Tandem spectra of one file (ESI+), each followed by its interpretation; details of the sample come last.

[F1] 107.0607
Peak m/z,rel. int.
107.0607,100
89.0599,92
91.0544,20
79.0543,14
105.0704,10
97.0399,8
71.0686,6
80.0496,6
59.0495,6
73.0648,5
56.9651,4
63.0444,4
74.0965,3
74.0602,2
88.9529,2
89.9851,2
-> By mass alone: 80.0496 C5H6N+, 79.0543 C6H7+. Observed at 7.6 min.

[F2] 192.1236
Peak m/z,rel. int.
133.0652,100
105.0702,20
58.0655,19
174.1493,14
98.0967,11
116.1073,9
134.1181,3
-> Tentative composition C8H18NO4+. This spectrum alone may not be enough to confirm it. Observed at 7.6 min.

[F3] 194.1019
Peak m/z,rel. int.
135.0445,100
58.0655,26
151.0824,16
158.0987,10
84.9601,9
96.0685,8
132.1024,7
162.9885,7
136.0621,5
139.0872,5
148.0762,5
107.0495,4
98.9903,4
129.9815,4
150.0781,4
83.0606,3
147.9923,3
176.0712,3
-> By mass alone: 136.0621 C5H6N5+, 132.1024 C6H14NO2+, 58.0655 C3H8N+. Observed at 7.6 min.

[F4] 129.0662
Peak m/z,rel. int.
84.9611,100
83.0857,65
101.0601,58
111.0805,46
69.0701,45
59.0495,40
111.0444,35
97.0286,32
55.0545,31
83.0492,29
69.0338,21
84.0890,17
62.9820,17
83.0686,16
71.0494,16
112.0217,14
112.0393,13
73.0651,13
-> Composition C5H9N2O2+; not identified further. Observed at 7.5 min.

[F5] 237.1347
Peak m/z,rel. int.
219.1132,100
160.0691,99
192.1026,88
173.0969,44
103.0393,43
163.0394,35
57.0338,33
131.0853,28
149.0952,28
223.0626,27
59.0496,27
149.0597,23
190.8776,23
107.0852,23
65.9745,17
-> Tentative composition C10H21O6+. This scan alone may not settle the call. Observed at 7.5 min.

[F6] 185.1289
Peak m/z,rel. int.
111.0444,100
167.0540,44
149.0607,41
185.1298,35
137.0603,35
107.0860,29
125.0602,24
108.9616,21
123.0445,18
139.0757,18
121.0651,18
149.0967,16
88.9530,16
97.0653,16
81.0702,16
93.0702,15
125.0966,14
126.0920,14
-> Tentative composition C9H17N2O2+. Observed at 7.7 min.
Peak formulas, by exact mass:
  81.0702: C6H9+
  93.0702: C7H9+
  97.0653: C6H9O+
  107.0860: C8H11+
  111.0444: C6H7O2+
  121.0651: C8H9O+
  125.0602: C7H9O2+
  125.0966: C8H13O+
  126.0920: C7H12NO+
  139.0757: C8H11O2+
  185.1298: C9H17N2O2+ precursor

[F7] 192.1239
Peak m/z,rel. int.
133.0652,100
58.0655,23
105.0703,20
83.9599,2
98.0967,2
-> Tentative composition C8H18NO4+. This spectrum alone may not be enough to confirm it. Observed at 7.7 min.

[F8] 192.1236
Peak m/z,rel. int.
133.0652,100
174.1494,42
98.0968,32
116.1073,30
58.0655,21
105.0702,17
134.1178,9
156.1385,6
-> Tentative composition C8H18NO4+. This spectrum alone may not be enough to confirm it. Observed at 7.5 min.

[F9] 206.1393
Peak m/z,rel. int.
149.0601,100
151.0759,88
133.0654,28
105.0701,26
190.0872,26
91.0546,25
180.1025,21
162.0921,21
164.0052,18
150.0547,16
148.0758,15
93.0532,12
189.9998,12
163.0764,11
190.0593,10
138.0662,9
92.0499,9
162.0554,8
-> No confident match or formula. Observed at 7.6 min.

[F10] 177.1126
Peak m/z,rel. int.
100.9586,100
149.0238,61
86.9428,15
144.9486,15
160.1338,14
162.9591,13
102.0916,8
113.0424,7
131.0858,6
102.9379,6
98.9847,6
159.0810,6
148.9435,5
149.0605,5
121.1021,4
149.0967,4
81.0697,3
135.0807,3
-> Composition C8H17O4+; not identified further. This scan alone may not settle the call. Some main peaks are unassigned, so the spectrum may be mixed. Observed at 7.6 min.

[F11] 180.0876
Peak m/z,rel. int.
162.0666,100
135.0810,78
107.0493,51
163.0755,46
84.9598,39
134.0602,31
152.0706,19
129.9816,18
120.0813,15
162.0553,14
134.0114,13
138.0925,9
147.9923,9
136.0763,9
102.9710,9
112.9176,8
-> By mass alone: 152.0706 C8H10NO2+, 134.0602 C8H8NO+, 107.0493 C7H7O+. Observed at 7.6 min.

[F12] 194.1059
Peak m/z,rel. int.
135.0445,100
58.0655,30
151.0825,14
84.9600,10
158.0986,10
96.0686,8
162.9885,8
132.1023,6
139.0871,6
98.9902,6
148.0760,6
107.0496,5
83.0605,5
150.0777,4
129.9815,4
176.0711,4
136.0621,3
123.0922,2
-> By mass alone: 139.0871 C7H11N2O+, 58.0655 C3H8N+. Observed at 7.6 min.

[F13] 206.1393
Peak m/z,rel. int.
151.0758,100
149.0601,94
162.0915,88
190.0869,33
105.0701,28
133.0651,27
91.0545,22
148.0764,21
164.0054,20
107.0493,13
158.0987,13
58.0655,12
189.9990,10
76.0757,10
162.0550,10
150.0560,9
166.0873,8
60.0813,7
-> By mass alone: 76.0757 C3H10NO+, 60.0813 C3H10N+, 58.0655 C3H8N+. Observed at 7.7 min.

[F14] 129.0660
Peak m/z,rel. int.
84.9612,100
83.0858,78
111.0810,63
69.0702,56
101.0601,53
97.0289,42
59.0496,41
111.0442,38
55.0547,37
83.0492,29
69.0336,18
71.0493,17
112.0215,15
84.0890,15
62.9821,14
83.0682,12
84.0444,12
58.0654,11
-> Composition C5H9N2O2+; not identified further. Observed at 7.6 min.

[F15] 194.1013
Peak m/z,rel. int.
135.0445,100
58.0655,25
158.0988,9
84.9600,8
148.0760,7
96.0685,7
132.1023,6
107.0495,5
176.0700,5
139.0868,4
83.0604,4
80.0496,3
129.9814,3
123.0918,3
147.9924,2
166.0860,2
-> By mass alone: 132.1023 C6H14NO2+, 58.0655 C3H8N+. Observed at 7.5 min.

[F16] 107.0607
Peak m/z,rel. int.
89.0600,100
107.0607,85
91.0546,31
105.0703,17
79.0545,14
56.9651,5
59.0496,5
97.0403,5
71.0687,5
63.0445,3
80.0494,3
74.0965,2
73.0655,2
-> By mass alone: 79.0545 C6H7+. Observed at 7.7 min.

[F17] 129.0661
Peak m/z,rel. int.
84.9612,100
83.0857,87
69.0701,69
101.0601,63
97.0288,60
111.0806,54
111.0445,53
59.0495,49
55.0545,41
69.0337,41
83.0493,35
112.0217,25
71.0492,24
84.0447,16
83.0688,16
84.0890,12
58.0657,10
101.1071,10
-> Composition C5H9N2O2+; not identified further. Observed at 7.6 min.

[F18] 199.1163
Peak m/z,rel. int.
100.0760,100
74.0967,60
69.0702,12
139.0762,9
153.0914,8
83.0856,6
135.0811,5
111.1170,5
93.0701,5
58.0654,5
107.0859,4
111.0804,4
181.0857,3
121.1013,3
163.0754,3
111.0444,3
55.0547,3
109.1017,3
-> By mass alone: 111.1170 C8H15+, 100.0760 C5H10NO+, 83.0856 C6H11+, 74.0967 C4H12N+, 69.0702 C5H9+. Observed at 7.6 min.

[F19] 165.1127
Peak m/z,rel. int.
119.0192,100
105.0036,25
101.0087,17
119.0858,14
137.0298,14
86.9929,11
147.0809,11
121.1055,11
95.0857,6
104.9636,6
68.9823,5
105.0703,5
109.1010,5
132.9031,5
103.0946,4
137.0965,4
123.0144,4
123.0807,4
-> Tentative composition C7H17O4+. This spectrum alone may not be enough to confirm it. Some main peaks are unassigned, so the spectrum may be mixed. Observed at 7.6 min.

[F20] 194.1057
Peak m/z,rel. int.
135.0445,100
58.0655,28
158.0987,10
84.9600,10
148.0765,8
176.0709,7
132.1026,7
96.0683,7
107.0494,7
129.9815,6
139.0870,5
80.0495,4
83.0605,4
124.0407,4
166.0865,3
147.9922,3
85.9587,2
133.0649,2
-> By mass alone: 139.0870 C7H11N2O+, 58.0655 C3H8N+. Observed at 7.5 min.

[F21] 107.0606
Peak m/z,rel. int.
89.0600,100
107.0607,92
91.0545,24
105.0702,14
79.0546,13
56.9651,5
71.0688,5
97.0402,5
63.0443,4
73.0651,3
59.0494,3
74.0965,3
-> By mass alone: 79.0546 C6H7+. Observed at 7.6 min.

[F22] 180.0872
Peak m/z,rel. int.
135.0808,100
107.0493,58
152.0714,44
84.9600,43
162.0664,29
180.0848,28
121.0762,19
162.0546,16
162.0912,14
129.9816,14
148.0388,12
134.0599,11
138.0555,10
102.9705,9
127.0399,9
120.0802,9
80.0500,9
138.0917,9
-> Unknown. Observed at 7.7 min.

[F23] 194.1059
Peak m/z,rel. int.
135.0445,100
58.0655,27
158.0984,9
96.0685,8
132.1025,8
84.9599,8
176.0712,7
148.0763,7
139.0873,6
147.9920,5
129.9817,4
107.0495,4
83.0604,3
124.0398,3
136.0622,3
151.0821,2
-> By mass alone: 139.0873 C7H11N2O+, 58.0655 C3H8N+. Observed at 7.7 min.

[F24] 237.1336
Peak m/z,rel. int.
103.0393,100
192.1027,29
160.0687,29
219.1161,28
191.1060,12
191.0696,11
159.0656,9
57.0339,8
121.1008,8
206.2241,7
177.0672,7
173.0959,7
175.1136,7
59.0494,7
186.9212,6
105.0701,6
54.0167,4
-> Tentative formulas, best first: C10H21O6+, score 0.11. By mass alone: 103.0393 C4H7O3+, 59.0494 C3H7O+, 57.0339 C3H5O+. Observed at 7.6 min.

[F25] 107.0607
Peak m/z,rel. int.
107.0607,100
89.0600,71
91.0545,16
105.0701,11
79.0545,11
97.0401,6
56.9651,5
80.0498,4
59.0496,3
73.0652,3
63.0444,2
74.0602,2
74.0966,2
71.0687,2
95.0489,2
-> Tentative composition C6H7N2+. This spectrum alone may not be enough to confirm it. Observed at 7.5 min.

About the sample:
Acquired on: Q Exactive
Preparation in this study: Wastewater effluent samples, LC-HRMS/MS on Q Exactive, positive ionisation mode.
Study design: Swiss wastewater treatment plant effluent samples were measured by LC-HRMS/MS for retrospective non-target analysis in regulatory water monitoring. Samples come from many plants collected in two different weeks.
Sample metadata: material: wastewater effluent; method: positive mode LC-MS/MS Q Exactive
Dataset: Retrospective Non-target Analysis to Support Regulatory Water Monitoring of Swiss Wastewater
Keywords: wastewater, wastewater effluent
